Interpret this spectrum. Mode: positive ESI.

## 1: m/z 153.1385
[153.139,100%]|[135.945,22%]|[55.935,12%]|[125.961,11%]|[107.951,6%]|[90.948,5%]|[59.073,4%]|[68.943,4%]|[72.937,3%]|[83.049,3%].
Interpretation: Tentative composition C9H17N2+. This ion alone may not settle the call. Retention 13.8 min.

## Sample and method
Mass spectrometer: Q Exactive
This injection: method: Luna 1.6 um C18 PS; run type: pooled QC
Data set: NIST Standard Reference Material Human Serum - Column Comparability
